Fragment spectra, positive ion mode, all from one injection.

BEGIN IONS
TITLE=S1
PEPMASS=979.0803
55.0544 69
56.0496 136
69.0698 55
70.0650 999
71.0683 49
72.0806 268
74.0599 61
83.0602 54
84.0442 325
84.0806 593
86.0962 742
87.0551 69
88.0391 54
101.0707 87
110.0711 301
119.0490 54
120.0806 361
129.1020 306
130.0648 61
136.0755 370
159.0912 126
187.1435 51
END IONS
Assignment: By mass alone: 159.0912 C10H11N2+, 130.0648 C9H8N+, 110.0711 C5H8N3+, 101.0707 C4H9N2O+, 88.0391 C3H6NO2+, 87.0551 C3H7N2O+, 86.0962 C5H12N+, 84.0806 C5H10N+, 84.0442 C4H6NO+, 83.0602 C4H7N2+, 74.0599 C3H8NO+, 72.0806 C4H10N+, 70.0650 C4H8N+, 69.0698 C5H9+, 56.0496 C3H6N+, 55.0544 C4H7+. Often a marker: 110.0711 (histidine immonium), 86.0962 (leucine or isoleucine immonium), 84.0806 (lysine or pipecolate immonium); isomers are possible. No formula scored well. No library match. RT 5.0 min.

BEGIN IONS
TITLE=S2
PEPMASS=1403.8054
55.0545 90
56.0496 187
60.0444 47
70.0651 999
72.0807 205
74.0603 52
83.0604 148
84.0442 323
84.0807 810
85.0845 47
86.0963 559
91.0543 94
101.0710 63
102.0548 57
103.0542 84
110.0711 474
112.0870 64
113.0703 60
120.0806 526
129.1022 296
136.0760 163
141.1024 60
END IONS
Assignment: By mass alone: 141.1024 C7H13N2O+, 113.0703 C5H9N2O+, 112.0870 C5H10N3+, 110.0711 C5H8N3+, 103.0542 C8H7+, 102.0548 C4H8NO2+, 101.0710 C4H9N2O+, 91.0543 C7H7+, 86.0963 C5H12N+, 84.0807 C5H10N+, 84.0442 C4H6NO+, 83.0604 C4H7N2+, 74.0603 C3H8NO+, 72.0807 C4H10N+, 70.0651 C4H8N+, 56.0496 C3H6N+, 55.0545 C4H7+. Often a marker: 110.0711 (histidine immonium), 86.0963 (leucine or isoleucine immonium), 84.0807 (lysine or pipecolate immonium); isomers are possible. No formula scored well. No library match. RT 4.9 min.

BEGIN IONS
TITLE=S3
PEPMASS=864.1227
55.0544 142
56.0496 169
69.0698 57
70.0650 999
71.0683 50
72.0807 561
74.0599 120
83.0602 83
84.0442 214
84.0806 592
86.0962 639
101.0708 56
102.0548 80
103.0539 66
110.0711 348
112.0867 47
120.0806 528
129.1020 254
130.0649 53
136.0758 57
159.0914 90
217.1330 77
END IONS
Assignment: By mass alone: 159.0914 C10H11N2+, 130.0649 C9H8N+, 110.0711 C5H8N3+, 103.0539 C8H7+, 102.0548 C4H8NO2+, 101.0708 C4H9N2O+, 86.0962 C5H12N+, 84.0806 C5H10N+, 84.0442 C4H6NO+, 83.0602 C4H7N2+, 74.0599 C3H8NO+, 72.0807 C4H10N+, 70.0650 C4H8N+, 69.0698 C5H9+, 56.0496 C3H6N+, 55.0544 C4H7+. Often a marker: 110.0711 (histidine immonium), 86.0962 (leucine or isoleucine immonium), 84.0806 (lysine or pipecolate immonium); isomers are possible. No formula scored well. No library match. RT 5.0 min.

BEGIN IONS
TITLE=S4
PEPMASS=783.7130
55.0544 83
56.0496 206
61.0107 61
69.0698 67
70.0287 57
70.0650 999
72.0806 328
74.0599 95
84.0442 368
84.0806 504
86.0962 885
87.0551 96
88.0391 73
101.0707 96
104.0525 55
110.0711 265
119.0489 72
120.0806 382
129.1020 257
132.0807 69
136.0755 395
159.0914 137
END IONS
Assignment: By mass alone: 159.0914 C10H11N2+, 132.0807 C9H10N+, 110.0711 C5H8N3+, 101.0707 C4H9N2O+, 88.0391 C3H6NO2+, 87.0551 C3H7N2O+, 86.0962 C5H12N+, 84.0806 C5H10N+, 84.0442 C4H6NO+, 74.0599 C3H8NO+, 72.0806 C4H10N+, 70.0650 C4H8N+, 70.0287 C3H4NO+, 69.0698 C5H9+, 56.0496 C3H6N+, 55.0544 C4H7+. Often a marker: 110.0711 (histidine immonium), 86.0962 (leucine or isoleucine immonium), 84.0806 (lysine or pipecolate immonium); isomers are possible. No formula scored well. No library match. RT 5.0 min.

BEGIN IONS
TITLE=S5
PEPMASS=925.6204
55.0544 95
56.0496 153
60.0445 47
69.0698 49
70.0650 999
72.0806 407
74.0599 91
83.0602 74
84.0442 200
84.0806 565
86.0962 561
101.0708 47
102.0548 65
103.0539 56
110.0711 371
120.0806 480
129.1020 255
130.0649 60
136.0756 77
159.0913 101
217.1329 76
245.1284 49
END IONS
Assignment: By mass alone: 159.0913 C10H11N2+, 130.0649 C9H8N+, 110.0711 C5H8N3+, 103.0539 C8H7+, 102.0548 C4H8NO2+, 86.0962 C5H12N+, 84.0806 C5H10N+, 84.0442 C4H6NO+, 83.0602 C4H7N2+, 74.0599 C3H8NO+, 72.0806 C4H10N+, 70.0650 C4H8N+, 56.0496 C3H6N+, 55.0544 C4H7+. Often a marker: 110.0711 (histidine immonium), 86.0962 (leucine or isoleucine immonium), 84.0806 (lysine or pipecolate immonium); isomers are possible. No formula scored well. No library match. RT 5.0 min.

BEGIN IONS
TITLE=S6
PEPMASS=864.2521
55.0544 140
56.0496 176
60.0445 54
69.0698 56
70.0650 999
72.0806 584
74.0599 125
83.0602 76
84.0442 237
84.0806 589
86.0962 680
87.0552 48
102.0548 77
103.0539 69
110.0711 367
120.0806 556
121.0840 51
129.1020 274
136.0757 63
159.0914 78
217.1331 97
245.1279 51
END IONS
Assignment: By mass alone: 159.0914 C10H11N2+, 110.0711 C5H8N3+, 103.0539 C8H7+, 102.0548 C4H8NO2+, 86.0962 C5H12N+, 84.0806 C5H10N+, 84.0442 C4H6NO+, 83.0602 C4H7N2+, 74.0599 C3H8NO+, 72.0806 C4H10N+, 70.0650 C4H8N+, 69.0698 C5H9+, 60.0445 C2H6NO+, 56.0496 C3H6N+, 55.0544 C4H7+. Often a marker: 110.0711 (histidine immonium), 86.0962 (leucine or isoleucine immonium), 84.0806 (lysine or pipecolate immonium); isomers are possible. No formula scored well. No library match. RT 5.0 min.

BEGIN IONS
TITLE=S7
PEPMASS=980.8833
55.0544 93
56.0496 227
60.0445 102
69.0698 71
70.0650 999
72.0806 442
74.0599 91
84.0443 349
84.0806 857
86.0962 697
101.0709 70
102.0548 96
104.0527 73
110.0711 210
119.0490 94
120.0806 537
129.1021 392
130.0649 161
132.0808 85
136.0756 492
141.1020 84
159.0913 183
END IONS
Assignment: By mass alone: 159.0913 C10H11N2+, 141.1020 C7H13N2O+, 132.0808 C9H10N+, 130.0649 C9H8N+, 110.0711 C5H8N3+, 102.0548 C4H8NO2+, 101.0709 C4H9N2O+, 86.0962 C5H12N+, 84.0806 C5H10N+, 84.0443 C4H6NO+, 74.0599 C3H8NO+, 72.0806 C4H10N+, 70.0650 C4H8N+, 69.0698 C5H9+, 60.0445 C2H6NO+, 56.0496 C3H6N+, 55.0544 C4H7+. Often a marker: 159.0913 (tryptophan immonium), 130.0649 (indole methylene), 110.0711 (histidine immonium); isomers are possible. No formula scored well. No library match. RT 4.9 min.

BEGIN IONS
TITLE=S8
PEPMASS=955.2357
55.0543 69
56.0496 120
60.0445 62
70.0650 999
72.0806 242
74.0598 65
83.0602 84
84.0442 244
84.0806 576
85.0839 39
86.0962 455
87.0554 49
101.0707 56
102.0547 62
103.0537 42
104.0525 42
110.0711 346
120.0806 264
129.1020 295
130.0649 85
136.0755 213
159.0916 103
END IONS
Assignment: By mass alone: 159.0916 C10H11N2+, 130.0649 C9H8N+, 110.0711 C5H8N3+, 102.0547 C4H8NO2+, 101.0707 C4H9N2O+, 86.0962 C5H12N+, 84.0806 C5H10N+, 84.0442 C4H6NO+, 83.0602 C4H7N2+, 74.0598 C3H8NO+, 72.0806 C4H10N+, 70.0650 C4H8N+, 60.0445 C2H6NO+, 56.0496 C3H6N+, 55.0543 C4H7+. Often a marker: 110.0711 (histidine immonium), 86.0962 (leucine or isoleucine immonium), 84.0806 (lysine or pipecolate immonium); isomers are possible. No formula scored well. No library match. RT 5.0 min.

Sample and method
Organism or sample type: Mus musculus
Acquired on: Q Exactive
Study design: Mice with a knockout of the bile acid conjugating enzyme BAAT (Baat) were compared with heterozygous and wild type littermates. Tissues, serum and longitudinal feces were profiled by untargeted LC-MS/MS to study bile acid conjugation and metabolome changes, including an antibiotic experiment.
Extract: 70% methanol
Material: liver
Title: BAAT knockout mouse metabolome
